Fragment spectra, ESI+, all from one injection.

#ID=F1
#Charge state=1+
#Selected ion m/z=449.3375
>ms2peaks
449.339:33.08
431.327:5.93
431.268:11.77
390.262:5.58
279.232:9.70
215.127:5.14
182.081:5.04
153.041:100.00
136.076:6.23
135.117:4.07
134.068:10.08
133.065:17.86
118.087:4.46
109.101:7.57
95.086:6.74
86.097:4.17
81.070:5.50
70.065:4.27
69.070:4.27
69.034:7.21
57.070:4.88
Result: Best ion formula, uncertain: C26H45N2O4+. Retention 3.6 min.

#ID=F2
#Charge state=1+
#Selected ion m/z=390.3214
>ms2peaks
373.286:36.69
277.216:23.79 <C18H29O2+>
213.148:35.62 <C12H21O3+>
195.138:69.19 <C12H19O2+>
159.117:21.57 <C12H15+>
149.133:31.88 <C11H17+>
149.024:100.00
135.117:15.00 <C10H15+>
133.102:23.54 <C10H13+>
121.101:17.38 <C9H13+>
109.101:18.37 <C8H13+>
107.086:18.14 <C8H11+>
105.070:38.48 <C8H9+>
95.086:29.42 <C7H11+>
93.070:29.66 <C7H9+>
86.097:21.00
83.086:24.80 <C6H11+>
81.070:43.26 <C6H9+>
71.086:24.29 <C5H11+>
69.070:19.30 <C5H9+>
67.055:18.74 <C5H7+>
57.070:16.67 <C4H9+>
Result: Best ion formula, uncertain: C21H44NO5+. (p = 0.57). Retention 3.6 min.

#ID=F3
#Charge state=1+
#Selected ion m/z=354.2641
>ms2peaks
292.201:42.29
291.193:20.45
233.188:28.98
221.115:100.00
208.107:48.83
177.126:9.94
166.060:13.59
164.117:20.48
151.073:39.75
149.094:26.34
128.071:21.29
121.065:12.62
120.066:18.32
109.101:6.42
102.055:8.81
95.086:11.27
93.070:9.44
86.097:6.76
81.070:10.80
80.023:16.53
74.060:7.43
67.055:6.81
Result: Composition C20H36NO4+; not identified further. A better scan would help confirm this. Retention 3.6 min.

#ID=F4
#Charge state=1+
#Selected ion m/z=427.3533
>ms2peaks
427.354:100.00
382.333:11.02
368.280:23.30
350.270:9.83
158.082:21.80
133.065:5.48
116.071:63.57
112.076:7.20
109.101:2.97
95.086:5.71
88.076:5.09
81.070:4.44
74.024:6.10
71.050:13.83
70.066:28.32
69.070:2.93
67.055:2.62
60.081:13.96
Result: Tentative formulas, best first: C24H47N2O4+ (97% of fragment height). The first would be C24H46N2O4 as [M+H]+. Assuming C24H47N2O4+: fragment formulas: 382.333 C23H44NO3+, 368.280 C21H38NO4+, 350.270 C21H36NO3+, 158.082 C7H12NO3+, 133.065 C9H9O+, 116.071 C5H10NO2+, 112.076 C6H10NO+, 109.101 C8H13+, 95.086 C7H11+, 88.076 C4H10NO+, 81.070 C6H9+, 74.024 C2H4NO2+, 71.050 C4H7O+, 70.066 C4H8N+, 69.070 C5H9+, 67.055 C5H7+, 60.081 C3H10N+. Precursor loses CH3NO to 382.333, C3H9N to 368.280. Retention 3.6 min.

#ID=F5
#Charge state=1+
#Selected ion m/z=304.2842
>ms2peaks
304.284:100.00 <C17H38NO3+ precursor>
256.264:10.83 <C16H34NO+ loss of CH4O2>
251.201:3.03
135.117:2.14 <C10H15+>
122.081:23.91 <C4H12NO3+>
121.101:2.89 <C9H13+>
118.086:4.20 <C5H12NO2+>
109.101:2.84 <C8H13+>
99.081:2.92 <C6H11O+>
95.086:4.43 <C7H11+>
93.070:2.33 <C7H9+>
91.054:3.01 <C7H7+>
88.076:14.56 <C4H10NO+>
85.101:9.00 <C6H13+>
81.070:3.75 <C6H9+>
74.060:12.65 <C3H8NO+>
71.086:16.30 <C5H11+>
69.070:2.04 <C5H9+>
67.055:3.02 <C5H7+>
58.066:7.67 <C3H8N+>
57.070:17.81 <C4H9+>
56.050:6.57 <C3H6N+>
Result: C17H38NO3+; most likely C17H37NO3 as [M+H]+. No structure assigned. (p = 0.79). Retention 3.6 min.
Candidates for C17H37NO3 [M+H]+, with the chance of each: N,N-bis(2-hydroxyethyl)tridecan-1-amine oxide, CCCCCCCCCCCCC[N+]([O-])(CCO)CCO 0.49; not listed 0.51

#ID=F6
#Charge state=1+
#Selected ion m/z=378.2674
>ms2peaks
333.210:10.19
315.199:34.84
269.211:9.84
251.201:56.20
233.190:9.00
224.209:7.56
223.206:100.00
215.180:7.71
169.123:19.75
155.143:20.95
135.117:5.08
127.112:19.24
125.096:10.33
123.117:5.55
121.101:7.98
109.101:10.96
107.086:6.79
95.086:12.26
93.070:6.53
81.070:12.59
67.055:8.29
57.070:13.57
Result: Tentative formulas, best first: C19H40NO4S+ (97% of fragment height). The first would be C19H39NO4S as [M+H]+. Assuming C19H40NO4S+: main product ions: 333.210 C17H33O4S+, 315.199 C17H31O3S+, 269.211 C16H29O3+, 251.201 C16H27O2+, 233.190 C16H25O+, 223.206 C15H27O+, 215.180 C16H23+, 169.123 C10H17O2+, 155.143 C10H19O+, 135.117 C10H15+, 127.112 C8H15O+, 125.096 C8H13O+, 123.117 C9H15+, 121.101 C9H13+, 109.101 C8H13+, 107.086 C8H11+, 95.086 C7H11+, 93.070 C7H9+, 81.070 C6H9+, 67.055 C5H7+, 57.070 C4H9+. Precursor loses C2H7N to 333.210. Retention 3.6 min.

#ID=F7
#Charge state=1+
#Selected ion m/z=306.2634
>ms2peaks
289.180:100.00
271.169:29.35
235.206:25.44 <C16H27O+ loss of H9NO3>
159.081:59.72
135.081:32.93 <C9H11O+>
133.101:40.99 <C10H13+>
125.096:27.29 <C8H13O+>
121.101:32.08 <C9H13+>
119.086:36.60 <C9H11+>
109.101:38.13 <C8H13+>
107.086:36.77 <C8H11+>
105.070:31.88 <C8H9+>
97.101:53.86 <C7H13+>
95.086:37.87 <C7H11+>
93.070:29.32 <C7H9+>
83.086:29.10 <C6H11+>
81.070:59.33 <C6H9+>
79.054:32.47 <C6H7+>
69.070:43.82 <C5H9+>
67.055:42.85 <C5H7+>
57.034:33.79 <C3H5O+>
55.055:28.64 <C4H7+>
Result: Best ion formula, uncertain: C16H36NO4+. Another ion of the same compound would help confirm this. (p = 0.87). Retention 3.6 min.

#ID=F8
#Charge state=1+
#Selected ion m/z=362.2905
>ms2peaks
277.216:96.19 <C18H29O2+ loss of CH11NO3>
227.164:34.38
203.128:51.32 <C10H19O4+>
195.138:100.00 <C12H19O2+>
187.133:42.85 <C10H19O3+>
173.118:70.12 <C9H17O3+>
159.117:44.65 <C12H15+>
149.133:85.21 <C11H17+>
135.117:40.84 <C10H15+>
133.101:34.01 <C10H13+>
125.096:55.47 <C8H13O+>
121.101:32.98 <C9H13+>
109.101:57.23 <C8H13+>
107.086:51.03 <C8H11+>
99.081:62.11 <C6H11O+>
97.101:43.97 <C7H13+>
95.086:40.60 <C7H11+>
93.070:58.89 <C7H9+>
83.086:40.21 <C6H11+>
81.070:78.81 <C6H9+>
71.086:57.03 <C5H11+>
67.055:65.92 <C5H7+>
Result: C19H40NO5+; most likely C19H36O5 as [M+NH4]+. No structure assigned. (p = 0.98). Retention 3.5 min.

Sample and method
Source given for the study: environmental samples
Mass spectrometer: Q Exactive
Preparation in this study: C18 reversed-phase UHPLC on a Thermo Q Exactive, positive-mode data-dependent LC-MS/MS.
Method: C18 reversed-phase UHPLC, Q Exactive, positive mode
Data set: EMP 500 Metabolomics
Repository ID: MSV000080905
